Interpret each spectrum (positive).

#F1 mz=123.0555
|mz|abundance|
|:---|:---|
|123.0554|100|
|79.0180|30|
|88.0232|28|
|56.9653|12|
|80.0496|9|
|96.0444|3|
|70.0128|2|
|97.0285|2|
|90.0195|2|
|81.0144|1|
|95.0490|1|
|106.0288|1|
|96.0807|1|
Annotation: Likely formula C6H6N2O ([M+H]+, ion C6H7N2O+). Retention 2.0 min.

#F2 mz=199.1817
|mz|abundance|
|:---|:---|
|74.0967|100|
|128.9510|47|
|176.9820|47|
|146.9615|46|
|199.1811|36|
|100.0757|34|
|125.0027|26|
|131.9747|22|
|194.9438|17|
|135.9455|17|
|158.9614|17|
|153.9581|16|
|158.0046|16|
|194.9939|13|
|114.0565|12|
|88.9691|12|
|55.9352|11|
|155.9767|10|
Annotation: Likely formula C11H22N2O ([M+H]+, ion C11H23N2O+). Much of the strong signal is not assigned to this ion. Retention 1.9 min.

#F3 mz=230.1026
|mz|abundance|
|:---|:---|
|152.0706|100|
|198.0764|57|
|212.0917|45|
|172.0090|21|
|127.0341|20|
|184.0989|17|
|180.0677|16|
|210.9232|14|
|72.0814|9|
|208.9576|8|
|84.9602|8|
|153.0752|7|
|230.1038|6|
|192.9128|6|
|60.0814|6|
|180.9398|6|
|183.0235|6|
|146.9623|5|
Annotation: Likely formula C10H15NO5 ([M+H]+, ion C10H16NO5+). Estimated probability 0.87. Retention 1.8 min.
Annotated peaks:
230.1038 = C10H16NO5+ (precursor)
212.0917 = C10H14NO4+
198.0764 = C9H12NO4+
152.0706 = C8H10NO2+
72.0814 = C4H10N+
60.0814 = C3H10N+

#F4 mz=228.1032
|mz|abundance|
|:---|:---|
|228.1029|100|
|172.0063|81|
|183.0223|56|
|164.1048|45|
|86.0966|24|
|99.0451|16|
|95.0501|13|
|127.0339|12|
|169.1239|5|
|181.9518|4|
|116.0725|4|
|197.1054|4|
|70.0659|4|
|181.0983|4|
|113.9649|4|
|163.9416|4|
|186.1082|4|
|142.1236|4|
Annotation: Likely metal adduct ion. Estimated probability 0.64. Retention 1.9 min.

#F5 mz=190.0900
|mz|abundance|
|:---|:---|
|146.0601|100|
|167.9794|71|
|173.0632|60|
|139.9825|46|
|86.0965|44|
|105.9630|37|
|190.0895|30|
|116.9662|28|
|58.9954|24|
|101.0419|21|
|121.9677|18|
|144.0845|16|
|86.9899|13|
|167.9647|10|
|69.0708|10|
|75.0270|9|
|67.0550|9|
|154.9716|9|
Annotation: Likely formula C8H15NO2S ([M+H]+, ion C8H16NO2S+). Much of the strong signal is not assigned to this ion. Retention 1.7 min.

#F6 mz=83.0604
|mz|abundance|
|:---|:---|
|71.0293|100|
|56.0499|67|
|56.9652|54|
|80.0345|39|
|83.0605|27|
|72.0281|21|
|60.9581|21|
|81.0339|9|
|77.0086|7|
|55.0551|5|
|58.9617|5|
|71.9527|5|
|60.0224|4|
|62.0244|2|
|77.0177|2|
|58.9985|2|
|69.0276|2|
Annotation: Ion formula probably C4H7N2+. This spectrum alone may not be enough to confirm it. Much of the strong signal is not assigned to this ion. Retention 1.8 min.

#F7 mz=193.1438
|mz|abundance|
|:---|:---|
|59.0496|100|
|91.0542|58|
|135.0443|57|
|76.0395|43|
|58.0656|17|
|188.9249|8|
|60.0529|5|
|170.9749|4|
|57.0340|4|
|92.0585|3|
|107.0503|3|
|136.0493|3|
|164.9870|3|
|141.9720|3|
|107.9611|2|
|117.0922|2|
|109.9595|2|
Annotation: Likely formula C9H20O4 ([M+H]+, ion C9H21O4+). Class: Organooxygen compounds. Estimated probability 0.76. Retention 1.9 min.
Possible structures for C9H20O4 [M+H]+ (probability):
2-[2-(2-hydroxypropoxy)propoxy]propan-1-ol, CC(O)COC(C)COC(C)CO 11%
2-[2-(3-hydroxypropoxy)propoxy]propan-1-ol, CC(CO)OCC(C)OCCCO 4%
not listed 85%
Annotated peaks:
91.0542 = C7H7+
59.0496 = C3H7O+
57.0340 = C3H5O+

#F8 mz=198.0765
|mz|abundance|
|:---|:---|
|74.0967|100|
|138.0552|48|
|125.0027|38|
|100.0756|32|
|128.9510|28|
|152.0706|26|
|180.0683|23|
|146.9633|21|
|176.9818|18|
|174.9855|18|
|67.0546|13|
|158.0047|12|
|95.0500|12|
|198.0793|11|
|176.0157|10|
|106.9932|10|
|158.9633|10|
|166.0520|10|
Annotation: Ion formula probably C9H12NO4+. May be an in-source fragment. Retention 1.8 min.

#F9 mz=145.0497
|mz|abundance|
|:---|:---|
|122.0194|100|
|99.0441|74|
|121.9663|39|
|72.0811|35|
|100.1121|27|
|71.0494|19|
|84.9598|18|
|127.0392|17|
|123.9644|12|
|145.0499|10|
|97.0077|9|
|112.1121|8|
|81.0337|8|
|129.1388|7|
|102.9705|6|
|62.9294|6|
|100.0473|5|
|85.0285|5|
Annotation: Composition C6H9O4+; not identified further. Much of the strong signal is not assigned to this ion. Retention 2.1 min.

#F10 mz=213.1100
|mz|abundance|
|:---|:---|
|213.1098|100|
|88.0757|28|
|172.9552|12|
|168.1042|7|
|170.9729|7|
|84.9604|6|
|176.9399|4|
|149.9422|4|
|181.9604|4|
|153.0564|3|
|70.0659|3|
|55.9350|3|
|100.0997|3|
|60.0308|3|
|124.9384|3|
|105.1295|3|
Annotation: Small ions: 88.0757 C4H10NO+, 70.0659 C4H8N+. Formula: undetermined. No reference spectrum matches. Retention 1.6 min.

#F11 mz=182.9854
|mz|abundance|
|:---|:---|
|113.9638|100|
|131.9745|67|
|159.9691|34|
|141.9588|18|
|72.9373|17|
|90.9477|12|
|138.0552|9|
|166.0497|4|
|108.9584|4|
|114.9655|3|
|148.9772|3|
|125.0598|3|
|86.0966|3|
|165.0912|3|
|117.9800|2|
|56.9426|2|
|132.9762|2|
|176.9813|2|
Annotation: Likely inorganic or metal-containing ion. Estimated probability 0.80. Retention 1.6 min.

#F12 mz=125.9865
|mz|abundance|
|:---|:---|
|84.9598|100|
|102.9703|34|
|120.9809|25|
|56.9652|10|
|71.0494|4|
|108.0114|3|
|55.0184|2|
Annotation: Probably not a sample metabolite as such: calcium adduct ion, CaC3H4NO2+. Estimated probability 0.65. Retention 2.0 min.

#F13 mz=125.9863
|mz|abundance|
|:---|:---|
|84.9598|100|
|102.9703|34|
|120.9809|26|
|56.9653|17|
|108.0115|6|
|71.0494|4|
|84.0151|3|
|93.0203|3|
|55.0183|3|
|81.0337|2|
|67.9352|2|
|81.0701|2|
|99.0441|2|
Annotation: Probably not a sample metabolite as such: calcium adduct ion, CaC3H4NO2+. Estimated probability 0.65. Retention 1.6 min.

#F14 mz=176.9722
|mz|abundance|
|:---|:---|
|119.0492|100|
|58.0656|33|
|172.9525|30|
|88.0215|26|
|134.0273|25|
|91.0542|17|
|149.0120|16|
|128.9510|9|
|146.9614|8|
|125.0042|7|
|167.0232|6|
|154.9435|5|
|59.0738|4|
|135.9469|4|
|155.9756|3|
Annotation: Formula: undetermined. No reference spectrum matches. Retention 1.8 min.

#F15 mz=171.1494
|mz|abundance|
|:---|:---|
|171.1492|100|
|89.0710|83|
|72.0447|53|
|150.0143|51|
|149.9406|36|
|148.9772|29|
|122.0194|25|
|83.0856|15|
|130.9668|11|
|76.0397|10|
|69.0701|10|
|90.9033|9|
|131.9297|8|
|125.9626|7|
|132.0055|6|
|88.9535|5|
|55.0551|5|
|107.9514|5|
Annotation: Composition C9H19N2O+; not identified further. This scan alone may not settle the call. Retention 1.9 min.

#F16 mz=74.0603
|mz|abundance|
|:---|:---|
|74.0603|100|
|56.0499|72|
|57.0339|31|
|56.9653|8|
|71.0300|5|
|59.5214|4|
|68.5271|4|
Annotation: Likely formula C3H7NO ([M+H]+, ion C3H8NO+). Estimated probability 0.99. Retention 1.7 min.
Possible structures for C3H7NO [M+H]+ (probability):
Aminoacetone, CC(=O)CN 26%
Propanamide, CCC(N)=O 4%
3-Aminopropanal, NCCC=O 3%
not listed 67%
Annotated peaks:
74.0603 = C3H8NO+ (precursor)
57.0339 = C3H5O+
56.0499 = C3H6N+

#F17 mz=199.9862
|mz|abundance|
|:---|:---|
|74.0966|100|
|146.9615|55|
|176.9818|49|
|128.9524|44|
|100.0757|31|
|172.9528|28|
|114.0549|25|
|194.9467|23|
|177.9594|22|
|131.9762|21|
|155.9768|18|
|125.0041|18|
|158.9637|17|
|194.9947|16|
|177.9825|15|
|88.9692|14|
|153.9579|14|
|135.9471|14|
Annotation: Likely inorganic or metal-containing ion. Estimated probability 0.80. Retention 1.6 min.

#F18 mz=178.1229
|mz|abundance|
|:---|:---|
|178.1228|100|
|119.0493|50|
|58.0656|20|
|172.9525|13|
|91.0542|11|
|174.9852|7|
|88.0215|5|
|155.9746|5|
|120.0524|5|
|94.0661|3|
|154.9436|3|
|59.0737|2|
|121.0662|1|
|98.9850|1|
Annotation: Composition C11H16NO+; not identified further. This scan alone may not settle the call. Estimated probability 0.96. Retention 2.0 min.
Possible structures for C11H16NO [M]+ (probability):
(2-formylphenyl)methyl-trimethylazanium, C[N+](C)(C)Cc1ccccc1C=O 25%
(3-formylphenyl)methyl-trimethylazanium, C[N+](C)(C)Cc1cccc(C=O)c1 20%
trimethyl(phenacyl)azanium, C[N+](C)(C)CC(=O)c1ccccc1 9%
not listed 46%
Annotated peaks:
178.1228 = C11H16NO+ (precursor)
119.0493 = C8H7O+
94.0661 = C6H8N+
91.0542 = C7H7+
58.0656 = C3H8N+

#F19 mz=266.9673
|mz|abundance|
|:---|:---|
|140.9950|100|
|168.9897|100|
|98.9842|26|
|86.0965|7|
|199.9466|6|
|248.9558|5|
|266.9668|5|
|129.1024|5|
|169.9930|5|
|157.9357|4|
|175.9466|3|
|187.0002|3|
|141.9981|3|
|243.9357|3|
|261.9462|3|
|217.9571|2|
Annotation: [M+H]+ of C3H8O10P2, probably 2,3-Bisphosphoglyceric acid, O=C(O)C(COP(=O)(O)O)OP(=O)(O)O. Class: Organic phosphonic acids and derivatives. Estimated probability 0.75. Retention 1.6 min.
Possible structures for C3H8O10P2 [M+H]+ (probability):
2,3-Bisphosphoglyceric acid, O=C(O)C(COP(=O)(O)O)OP(=O)(O)O 75%
1,3-Bisphosphoglyceric acid, O=C(OP(=O)(O)O)C(O)COP(=O)(O)O 9%
(1,2-dihydroxy-3-oxo-3-phosphonooxypropyl)phosphonic acid, O=C(OP(=O)(O)O)C(O)C(O)P(=O)(O)O 3%
not listed 13%
Annotated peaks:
266.9668 = C3H9O10P2+ (precursor)
248.9558 = C3H7O9P2+
168.9897 = C3H6O6P+
140.9950 = C2H6O5P+
98.9842 = H4O4P+

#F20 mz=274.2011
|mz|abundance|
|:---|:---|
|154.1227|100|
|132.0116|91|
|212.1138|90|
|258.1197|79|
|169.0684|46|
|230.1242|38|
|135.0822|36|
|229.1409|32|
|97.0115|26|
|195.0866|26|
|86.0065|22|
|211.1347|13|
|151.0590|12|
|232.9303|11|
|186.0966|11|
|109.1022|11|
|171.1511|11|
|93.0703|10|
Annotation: Small ions: 109.1022 C8H13+. Formula: undetermined. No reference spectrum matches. Retention 1.9 min.

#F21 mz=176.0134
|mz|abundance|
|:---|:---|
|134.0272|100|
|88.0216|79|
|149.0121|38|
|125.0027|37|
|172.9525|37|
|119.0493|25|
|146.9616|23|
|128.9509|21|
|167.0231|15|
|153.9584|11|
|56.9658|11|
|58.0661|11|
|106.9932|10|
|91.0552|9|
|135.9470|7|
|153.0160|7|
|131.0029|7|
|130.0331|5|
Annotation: Formula: undetermined. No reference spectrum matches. Retention 1.9 min.

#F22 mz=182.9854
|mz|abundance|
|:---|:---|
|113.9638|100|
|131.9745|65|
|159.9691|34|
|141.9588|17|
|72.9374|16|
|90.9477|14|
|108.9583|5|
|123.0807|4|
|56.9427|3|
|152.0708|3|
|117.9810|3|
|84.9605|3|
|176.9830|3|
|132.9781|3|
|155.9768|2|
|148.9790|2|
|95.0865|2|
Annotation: Likely inorganic or metal-containing ion. Estimated probability 0.80. Retention 1.9 min.

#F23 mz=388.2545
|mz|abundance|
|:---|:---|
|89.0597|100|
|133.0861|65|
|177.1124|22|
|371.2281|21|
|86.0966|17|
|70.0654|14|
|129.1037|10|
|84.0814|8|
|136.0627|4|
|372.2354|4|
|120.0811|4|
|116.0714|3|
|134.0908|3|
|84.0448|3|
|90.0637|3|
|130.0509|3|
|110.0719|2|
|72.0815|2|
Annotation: [M+NH4]+ of C16H34O9, probably Octaethylene glycol, OCCOCCOCCOCCOCCOCCOCCOCCO. Class: Organooxygen compounds. Estimated probability 0.89. Retention 2.0 min.
Possible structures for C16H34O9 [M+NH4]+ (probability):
Octaethylene glycol, OCCOCCOCCOCCOCCOCCOCCOCCO 89%
not listed 11%
Annotated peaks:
371.2281 = C16H35O9+
177.1124 = C8H17O4+ (piece *CCOCCOCCOCCO)
133.0861 = C6H13O3+ (piece *CCOCCOCCO)
89.0597 = C4H9O2+ (piece *CCOCCO)

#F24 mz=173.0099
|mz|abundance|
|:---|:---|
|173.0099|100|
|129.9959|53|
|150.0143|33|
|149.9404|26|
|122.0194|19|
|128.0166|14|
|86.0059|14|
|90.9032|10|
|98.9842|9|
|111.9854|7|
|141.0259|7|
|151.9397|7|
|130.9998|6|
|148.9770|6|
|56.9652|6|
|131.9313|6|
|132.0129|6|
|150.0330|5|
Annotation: Ion formula probably C6H6NO3S+. What was isolated is the M+1 isotope of that ion. Retention 1.6 min.

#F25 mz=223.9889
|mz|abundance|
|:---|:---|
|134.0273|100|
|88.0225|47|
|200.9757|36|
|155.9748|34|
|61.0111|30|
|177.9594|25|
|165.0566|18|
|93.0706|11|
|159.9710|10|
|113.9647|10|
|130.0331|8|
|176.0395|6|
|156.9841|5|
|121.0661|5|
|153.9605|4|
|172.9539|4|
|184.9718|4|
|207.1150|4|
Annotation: Likely inorganic or metal-containing ion. This scan alone may not settle the call. Estimated probability 0.76. Retention 1.8 min.

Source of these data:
Sample origin: Mus musculus
Instrument: Q-Exactive
Preparation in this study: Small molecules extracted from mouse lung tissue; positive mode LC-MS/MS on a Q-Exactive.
This injection: time: 4 weeks; latitude and longitude as deposited: 32.84 N, 117.26 W; setting: In chamber; genotype: LDLR knockout; material: lung tissue; treatment: intermittent hypoxia/hypercapnia (IHH); medium: high-fat diet; method: positive mode LC-MS/MS, Q-Exactive
Project: Mouse Lung Tissue Extract
Repository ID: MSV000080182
